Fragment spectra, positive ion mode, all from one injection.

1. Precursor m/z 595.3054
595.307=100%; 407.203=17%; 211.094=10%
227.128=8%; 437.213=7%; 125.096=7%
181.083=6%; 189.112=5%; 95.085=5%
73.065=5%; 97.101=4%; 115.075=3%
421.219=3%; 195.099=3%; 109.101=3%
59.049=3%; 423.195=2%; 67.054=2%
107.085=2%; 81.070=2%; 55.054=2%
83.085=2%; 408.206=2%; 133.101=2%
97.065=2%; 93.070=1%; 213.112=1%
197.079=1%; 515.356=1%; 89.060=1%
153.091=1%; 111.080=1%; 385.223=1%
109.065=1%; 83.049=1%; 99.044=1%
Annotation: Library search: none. No formula scored well. Small ions: 153.091 C9H13O2+, 133.101 C10H13+, 125.096 C8H13O+, 115.075 C6H11O2+, 111.080 C7H11O+, 109.101 C8H13+, 109.065 C7H9O+, 107.085 C8H11+, 99.044 C5H7O2+, 97.101 C7H13+, 97.065 C6H9O+, 95.085 C7H11+, 93.070 C7H9+, 89.060 C4H9O2+, 83.085 C6H11+, 83.049 C5H7O+, 81.070 C6H9+, 73.065 C4H9O+, 67.054 C5H7+, 59.049 C3H7O+, 55.054 C4H7+. Observed at 5.9 min.

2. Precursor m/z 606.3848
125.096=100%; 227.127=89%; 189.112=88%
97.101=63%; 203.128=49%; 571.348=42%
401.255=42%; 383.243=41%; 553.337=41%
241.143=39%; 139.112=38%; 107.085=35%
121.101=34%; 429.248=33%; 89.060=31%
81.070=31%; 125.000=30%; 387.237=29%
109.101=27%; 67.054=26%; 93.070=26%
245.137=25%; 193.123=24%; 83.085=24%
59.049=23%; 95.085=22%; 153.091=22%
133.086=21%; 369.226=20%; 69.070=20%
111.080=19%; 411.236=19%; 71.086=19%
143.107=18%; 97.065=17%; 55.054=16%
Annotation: Tentative composition C30H56NO11+. Observed at 5.9 min.
Annotated peaks: 571.348 C30H51O10+ (H2O + NH3 lost); 553.337 C30H49O9+ (2 H2O + NH3 lost); 429.248 C22H37O8+; 387.237 C20H35O7+; 383.243 C21H35O6+; 369.226 C20H33O6+; 245.137 C12H21O5+; 241.143 C13H21O4+; 227.127 C12H19O4+; 203.128 C10H19O4+; 193.123 C12H17O2+; 189.112 C9H17O4+; 153.091 C9H13O2+; 143.107 C8H15O2+; 139.112 C9H15O+; 133.086 C6H13O3+; 125.096 C8H13O+; 121.101 C9H13+; 111.080 C7H11O+; 109.101 C8H13+; 107.085 C8H11+; 97.101 C7H13+; 97.065 C6H9O+; 95.085 C7H11+; 93.070 C7H9+; 89.060 C4H9O2+; 83.085 C6H11+; 81.070 C6H9+; 71.086 C5H11+; 69.070 C5H9+; 67.054 C5H7+; 59.049 C3H7O+; 55.054 C4H7+

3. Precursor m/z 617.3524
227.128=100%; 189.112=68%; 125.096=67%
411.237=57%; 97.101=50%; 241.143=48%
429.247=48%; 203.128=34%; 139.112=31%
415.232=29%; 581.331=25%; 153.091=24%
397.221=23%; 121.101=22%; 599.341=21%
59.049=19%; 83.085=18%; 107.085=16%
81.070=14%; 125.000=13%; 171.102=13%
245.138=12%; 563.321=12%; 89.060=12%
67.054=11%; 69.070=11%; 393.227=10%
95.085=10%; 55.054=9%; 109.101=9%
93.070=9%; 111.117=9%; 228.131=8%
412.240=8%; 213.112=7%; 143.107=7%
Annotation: Tentative composition C31H53O12+. Observed at 6.0 min.
Annotated peaks: 599.341 C31H51O11+ (H2O lost); 581.331 C31H49O10+ (2 H2O lost); 563.321 C31H47O9+ (3 H2O lost); 429.247 C22H37O8+; 415.232 C21H35O8+; 411.237 C22H35O7+; 397.221 C21H33O7+; 393.227 C22H33O6+; 245.138 C12H21O5+; 241.143 C13H21O4+; 227.128 C12H19O4+; 213.112 C11H17O4+; 203.128 C10H19O4+; 189.112 C9H17O4+; 171.102 C9H15O3+; 153.091 C9H13O2+; 143.107 C8H15O2+; 139.112 C9H15O+; 125.096 C8H13O+; 121.101 C9H13+; 111.117 C8H15+; 109.101 C8H13+; 107.085 C8H11+; 97.101 C7H13+; 95.085 C7H11+; 93.070 C7H9+; 89.060 C4H9O2+; 83.085 C6H11+; 81.070 C6H9+; 69.070 C5H9+; 67.054 C5H7+; 59.049 C3H7O+; 55.054 C4H7+

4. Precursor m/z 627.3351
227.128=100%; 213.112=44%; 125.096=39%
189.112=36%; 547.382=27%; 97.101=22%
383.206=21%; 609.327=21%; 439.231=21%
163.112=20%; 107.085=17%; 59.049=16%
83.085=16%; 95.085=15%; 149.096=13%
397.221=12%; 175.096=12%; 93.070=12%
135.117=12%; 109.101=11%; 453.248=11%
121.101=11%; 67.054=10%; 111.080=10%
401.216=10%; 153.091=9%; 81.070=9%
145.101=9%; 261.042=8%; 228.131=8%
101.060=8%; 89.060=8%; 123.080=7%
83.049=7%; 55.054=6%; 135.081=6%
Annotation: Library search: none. Candidate ion formulas, none certain: C32H51O12+ (94% of fragment height); C30H52NaO12+ (90% of fragment height). Under C32H51O12+: assigned ions: 609.327 C32H49O11+, 453.248 C24H37O8+, 439.231 C23H35O8+, 401.216 C20H33O8+, 397.221 C21H33O7+, 383.206 C20H31O7+, 227.128 C12H19O4+, 213.112 C11H17O4+, 189.112 C9H17O4+, 175.096 C8H15O4+, 163.112 C11H15O+, 153.091 C9H13O2+, 149.096 C10H13O+, 145.101 C11H13+, 135.117 C10H15+, 135.081 C9H11O+, 125.096 C8H13O+, 123.080 C8H11O+, 121.101 C9H13+, 111.080 C7H11O+, 109.101 C8H13+, 107.085 C8H11+, 101.060 C5H9O2+, 97.101 C7H13+, 95.085 C7H11+, 93.070 C7H9+, 89.060 C4H9O2+, 83.085 C6H11+, 83.049 C5H7O+, 81.070 C6H9+, 67.054 C5H7+, 59.049 C3H7O+, 55.054 C4H7+. Observed at 6.0 min.

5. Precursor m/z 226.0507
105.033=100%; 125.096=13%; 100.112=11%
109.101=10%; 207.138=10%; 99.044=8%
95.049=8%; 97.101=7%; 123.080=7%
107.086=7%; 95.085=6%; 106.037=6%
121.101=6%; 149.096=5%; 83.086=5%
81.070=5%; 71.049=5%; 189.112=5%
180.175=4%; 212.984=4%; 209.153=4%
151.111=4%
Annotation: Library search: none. No formula scored well. Small ions: 71.049 C4H7O+. Observed at 6.0 min.

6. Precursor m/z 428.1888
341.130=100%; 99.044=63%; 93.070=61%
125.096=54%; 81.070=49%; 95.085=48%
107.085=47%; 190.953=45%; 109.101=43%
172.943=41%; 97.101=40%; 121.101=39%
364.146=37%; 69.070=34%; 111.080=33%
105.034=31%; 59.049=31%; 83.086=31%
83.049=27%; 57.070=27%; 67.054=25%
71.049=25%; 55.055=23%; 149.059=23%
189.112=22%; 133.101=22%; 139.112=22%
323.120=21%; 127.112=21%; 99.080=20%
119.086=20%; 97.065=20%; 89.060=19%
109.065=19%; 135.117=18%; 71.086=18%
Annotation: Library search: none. No formula scored well. Small ions: 139.112 C9H15O+, 135.117 C10H15+, 133.101 C10H13+, 127.112 C8H15O+, 125.096 C8H13O+, 121.101 C9H13+, 119.086 C9H11+, 111.080 C7H11O+, 109.101 C8H13+, 109.065 C7H9O+, 107.085 C8H11+, 99.080 C6H11O+, 99.044 C5H7O2+, 97.101 C7H13+, 97.065 C6H9O+, 95.085 C7H11+, 93.070 C7H9+, 89.060 C4H9O2+, 83.086 C6H11+, 83.049 C5H7O+, 81.070 C6H9+, 71.086 C5H11+, 71.049 C4H7O+, 69.070 C5H9+, 67.054 C5H7+, 59.049 C3H7O+, 57.070 C4H9+, 55.055 C4H7+. Observed at 5.9 min.

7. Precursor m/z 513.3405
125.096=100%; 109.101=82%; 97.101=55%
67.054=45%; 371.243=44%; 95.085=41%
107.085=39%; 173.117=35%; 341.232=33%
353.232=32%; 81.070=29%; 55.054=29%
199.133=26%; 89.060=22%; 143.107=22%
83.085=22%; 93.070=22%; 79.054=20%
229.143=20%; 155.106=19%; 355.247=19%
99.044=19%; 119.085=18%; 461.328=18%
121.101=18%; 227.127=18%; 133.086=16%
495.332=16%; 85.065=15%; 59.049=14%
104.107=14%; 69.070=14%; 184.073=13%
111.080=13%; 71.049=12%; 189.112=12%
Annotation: Tentative composition C26H50NaO8+. This scan alone may not settle the call. Observed at 6.0 min.
Annotated peaks: 371.243 C20H35O6+; 355.247 C20H35O5+; 341.232 C19H33O5+; 229.143 C12H21O4+; 227.127 C12H19O4+; 199.133 C11H19O3+; 189.112 C9H17O4+; 184.073 C9H12O4+•; 173.117 C9H17O3+; 155.106 C9H15O2+; 143.107 C8H15O2+; 133.086 C6H13O3+; 125.096 C8H13O+; 121.101 C9H13+; 119.085 C9H11+; 111.080 C7H11O+; 109.101 C8H13+; 107.085 C8H11+; 99.044 C5H7O2+; 97.101 C7H13+; 95.085 C7H11+; 93.070 C7H9+; 89.060 C4H9O2+; 85.065 C5H9O+; 83.085 C6H11+; 81.070 C6H9+; 79.054 C6H7+; 71.049 C4H7O+; 69.070 C5H9+; 67.054 C5H7+; 59.049 C3H7O+; 55.054 C4H7+

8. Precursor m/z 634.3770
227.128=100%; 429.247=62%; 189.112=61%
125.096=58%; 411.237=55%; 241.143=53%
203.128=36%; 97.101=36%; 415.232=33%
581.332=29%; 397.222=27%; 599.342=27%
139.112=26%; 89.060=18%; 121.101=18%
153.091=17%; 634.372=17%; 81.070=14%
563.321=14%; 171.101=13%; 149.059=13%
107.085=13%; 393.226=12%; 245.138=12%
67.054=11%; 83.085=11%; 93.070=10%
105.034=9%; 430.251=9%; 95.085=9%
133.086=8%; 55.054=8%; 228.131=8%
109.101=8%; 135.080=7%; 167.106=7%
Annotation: Tentative composition C31H56NO12+. Observed at 6.0 min.
Annotated peaks: 634.372 precursor; 599.342 C31H51O11+ (H2O + NH3 lost); 581.332 C31H49O10+ (2 H2O + NH3 lost); 563.321 C31H47O9+ (H9NO3 lost); 429.247 C22H37O8+; 415.232 C21H35O8+; 411.237 C22H35O7+; 397.222 C21H33O7+; 245.138 C12H21O5+; 241.143 C13H21O4+; 227.128 C12H19O4+; 203.128 C10H19O4+; 189.112 C9H17O4+; 171.101 C9H15O3+; 167.106 C10H15O2+; 153.091 C9H13O2+; 149.059 C9H9O2+; 139.112 C9H15O+; 135.080 C9H11O+; 133.086 C6H13O3+; 125.096 C8H13O+; 121.101 C9H13+; 109.101 C8H13+; 107.085 C8H11+; 105.034 C7H5O+; 97.101 C7H13+; 95.085 C7H11+; 93.070 C7H9+; 89.060 C4H9O2+; 83.085 C6H11+; 81.070 C6H9+; 67.054 C5H7+; 55.054 C4H7+

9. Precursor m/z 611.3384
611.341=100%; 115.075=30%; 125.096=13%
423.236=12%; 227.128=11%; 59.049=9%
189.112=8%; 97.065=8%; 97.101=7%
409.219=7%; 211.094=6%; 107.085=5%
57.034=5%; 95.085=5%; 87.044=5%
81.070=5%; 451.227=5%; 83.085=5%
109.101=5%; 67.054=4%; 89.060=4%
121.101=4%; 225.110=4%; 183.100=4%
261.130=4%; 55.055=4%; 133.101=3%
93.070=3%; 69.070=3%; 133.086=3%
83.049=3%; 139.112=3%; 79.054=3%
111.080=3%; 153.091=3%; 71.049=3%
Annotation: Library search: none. No formula scored well. Small ions: 153.091 C9H13O2+, 139.112 C9H15O+, 133.101 C10H13+, 133.086 C6H13O3+, 125.096 C8H13O+, 121.101 C9H13+, 115.075 C6H11O2+, 111.080 C7H11O+, 109.101 C8H13+, 107.085 C8H11+, 97.101 C7H13+, 97.065 C6H9O+, 95.085 C7H11+, 93.070 C7H9+, 89.060 C4H9O2+, 87.044 C4H7O2+, 83.085 C6H11+, 83.049 C5H7O+, 81.070 C6H9+, 79.054 C6H7+, 71.049 C4H7O+, 69.070 C5H9+, 67.054 C5H7+, 59.049 C3H7O+, 57.034 C3H5O+, 55.055 C4H7+. Observed at 5.9 min.

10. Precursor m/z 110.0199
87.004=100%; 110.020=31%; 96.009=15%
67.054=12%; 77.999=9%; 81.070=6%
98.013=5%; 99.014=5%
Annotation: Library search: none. No formula scored well. Observed at 5.9 min.

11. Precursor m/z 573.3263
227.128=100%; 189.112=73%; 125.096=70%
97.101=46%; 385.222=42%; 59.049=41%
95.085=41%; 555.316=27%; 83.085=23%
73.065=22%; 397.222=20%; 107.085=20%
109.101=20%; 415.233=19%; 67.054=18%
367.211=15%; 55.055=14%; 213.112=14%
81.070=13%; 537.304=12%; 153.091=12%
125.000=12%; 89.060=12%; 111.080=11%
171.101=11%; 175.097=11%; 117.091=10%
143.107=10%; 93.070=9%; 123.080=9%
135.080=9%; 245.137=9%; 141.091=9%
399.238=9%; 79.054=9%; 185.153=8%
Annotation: Tentative composition C29H49O11+. Another ion of the same compound would help confirm this. Observed at 5.9 min.
Annotated peaks: 555.316 C29H47O10+ (H2O lost); 537.304 C29H45O9+ (2 H2O lost); 415.233 C21H35O8+; 399.238 C21H35O7+; 397.222 C21H33O7+; 385.222 C20H33O7+; 367.211 C20H31O6+; 245.137 C12H21O5+; 227.128 C12H19O4+; 213.112 C11H17O4+; 189.112 C9H17O4+; 185.153 C11H21O2+; 175.097 C8H15O4+; 171.101 C9H15O3+; 153.091 C9H13O2+; 143.107 C8H15O2+; 141.091 C8H13O2+; 135.080 C9H11O+; 125.096 C8H13O+; 123.080 C8H11O+; 117.091 C6H13O2+; 111.080 C7H11O+; 109.101 C8H13+; 107.085 C8H11+; 97.101 C7H13+; 95.085 C7H11+; 93.070 C7H9+; 89.060 C4H9O2+; 83.085 C6H11+; 81.070 C6H9+; 79.054 C6H7+; 73.065 C4H9O+; 67.054 C5H7+; 59.049 C3H7O+; 55.055 C4H7+

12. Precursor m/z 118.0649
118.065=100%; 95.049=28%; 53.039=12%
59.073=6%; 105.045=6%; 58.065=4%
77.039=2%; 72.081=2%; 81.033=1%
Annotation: Tentative composition C8H8N+. Observed at 6.0 min.

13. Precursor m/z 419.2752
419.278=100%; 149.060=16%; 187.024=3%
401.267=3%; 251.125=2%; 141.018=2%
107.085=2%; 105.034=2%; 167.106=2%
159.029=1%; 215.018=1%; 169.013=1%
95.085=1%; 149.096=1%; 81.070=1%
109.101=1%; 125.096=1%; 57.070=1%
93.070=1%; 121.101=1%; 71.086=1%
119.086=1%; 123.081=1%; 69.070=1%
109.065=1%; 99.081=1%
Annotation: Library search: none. No formula scored well. Small ions: 159.029 C6H7O5+, 149.096 C10H13O+, 141.018 C6H5O4+, 125.096 C8H13O+, 121.101 C9H13+, 119.086 C9H11+, 109.101 C8H13+, 107.085 C8H11+, 95.085 C7H11+, 93.070 C7H9+, 81.070 C6H9+, 71.086 C5H11+, 57.070 C4H9+. Observed at 6.0 min.

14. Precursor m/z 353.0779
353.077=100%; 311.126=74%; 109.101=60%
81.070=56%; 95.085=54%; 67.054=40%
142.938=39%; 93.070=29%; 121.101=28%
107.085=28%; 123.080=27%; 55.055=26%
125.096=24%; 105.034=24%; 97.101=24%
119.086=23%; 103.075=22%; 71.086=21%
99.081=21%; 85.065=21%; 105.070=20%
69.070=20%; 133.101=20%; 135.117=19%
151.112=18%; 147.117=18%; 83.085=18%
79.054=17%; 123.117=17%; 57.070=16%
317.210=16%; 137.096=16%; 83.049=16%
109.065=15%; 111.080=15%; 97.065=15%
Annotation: Ion C18H18KO5+, likely [M+K]+ of C18H18O5; structure open. This scan alone may not settle the call. Observed at 6.0 min.
Annotated peaks: 353.077 precursor; 151.112 C10H15O+; 147.117 C11H15+; 142.938 C2KO5+; 137.096 C9H13O+; 135.117 C10H15+; 133.101 C10H13+; 125.096 C8H13O+; 123.080 C8H11O+; 121.101 C9H13+; 119.086 C9H11+; 111.080 C7H11O+; 109.101 C8H13+; 109.065 C7H9O+; 107.085 C8H11+; 105.070 C8H9+; 105.034 C7H5O+; 103.075 C5H11O2+; 99.081 C6H11O+; 97.101 C7H13+; 97.065 C6H9O+; 95.085 C7H11+; 93.070 C7H9+; 85.065 C5H9O+; 83.085 C6H11+; 83.049 C5H7O+; 81.070 C6H9+; 79.054 C6H7+; 71.086 C5H11+; 69.070 C5H9+; 67.054 C5H7+; 57.070 C4H9+; 55.055 C4H7+

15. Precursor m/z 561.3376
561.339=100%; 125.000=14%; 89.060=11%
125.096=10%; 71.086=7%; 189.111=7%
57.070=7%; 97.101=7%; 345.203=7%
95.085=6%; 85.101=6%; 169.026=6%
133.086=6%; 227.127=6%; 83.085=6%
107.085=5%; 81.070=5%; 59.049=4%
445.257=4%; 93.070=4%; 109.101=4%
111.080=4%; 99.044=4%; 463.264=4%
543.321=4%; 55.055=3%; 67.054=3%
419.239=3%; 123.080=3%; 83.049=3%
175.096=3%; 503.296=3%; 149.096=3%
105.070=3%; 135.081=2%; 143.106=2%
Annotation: Ion C30H50NaO8+, likely [M+Na]+ of C30H50O8; structure open. This scan alone may not settle the call. Observed at 6.0 min.
Annotated peaks: 561.339 precursor; 503.296 C27H44NaO7+ (C3H6O lost); 445.257 C24H38NaO6+; 419.239 C22H36NaO6+; 345.203 C19H30NaO4+; 227.127 C12H19O4+; 189.111 C9H17O4+; 175.096 C8H15O4+; 169.026 C9H6NaO2+; 149.096 C10H13O+; 143.106 C8H15O2+; 135.081 C9H11O+; 125.096 C8H13O+; 123.080 C8H11O+; 111.080 C7H11O+; 109.101 C8H13+; 107.085 C8H11+; 105.070 C8H9+; 99.044 C5H7O2+; 97.101 C7H13+; 95.085 C7H11+; 93.070 C7H9+; 85.101 C6H13+; 83.085 C6H11+; 83.049 C5H7O+; 81.070 C6H9+; 71.086 C5H11+; 67.054 C5H7+; 59.049 C3H7O+; 57.070 C4H9+; 55.055 C4H7+

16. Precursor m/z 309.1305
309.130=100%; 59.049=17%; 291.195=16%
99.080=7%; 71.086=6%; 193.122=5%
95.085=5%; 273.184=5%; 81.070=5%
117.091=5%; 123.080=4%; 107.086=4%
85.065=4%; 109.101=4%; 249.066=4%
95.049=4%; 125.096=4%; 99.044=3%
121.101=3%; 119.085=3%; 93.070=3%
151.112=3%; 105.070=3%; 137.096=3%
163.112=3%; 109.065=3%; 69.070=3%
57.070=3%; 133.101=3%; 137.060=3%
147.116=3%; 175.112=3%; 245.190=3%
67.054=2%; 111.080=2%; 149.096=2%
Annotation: Tentative composition C14H22NaO6+. Observed at 5.9 min.
Annotated peaks: 309.130 precursor; 193.122 C12H17O2+; 175.112 C12H15O+; 163.112 C11H15O+; 151.112 C10H15O+; 149.096 C10H13O+; 147.116 C11H15+; 137.096 C9H13O+; 137.060 C8H9O2+; 133.101 C10H13+; 125.096 C8H13O+; 123.080 C8H11O+; 121.101 C9H13+; 119.085 C9H11+; 117.091 C6H13O2+; 111.080 C7H11O+; 109.101 C8H13+; 109.065 C7H9O+; 107.086 C8H11+; 105.070 C8H9+; 99.080 C6H11O+; 99.044 C5H7O2+; 95.085 C7H11+; 95.049 C6H7O+; 93.070 C7H9+; 85.065 C5H9O+; 81.070 C6H9+; 71.086 C5H11+; 69.070 C5H9+; 67.054 C5H7+; 59.049 C3H7O+; 57.070 C4H9+

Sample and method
Source given for the study: built environment
Mass spectrometer: Q Exactive
Setting: office building
Method: C18 positive ESI Q Exactive Plus
Surface location: floor_addIfOfficeOrLab
Extract: 50% ethanol
Material: linoleum surface swab
Study: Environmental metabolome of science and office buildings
Keywords: built environment
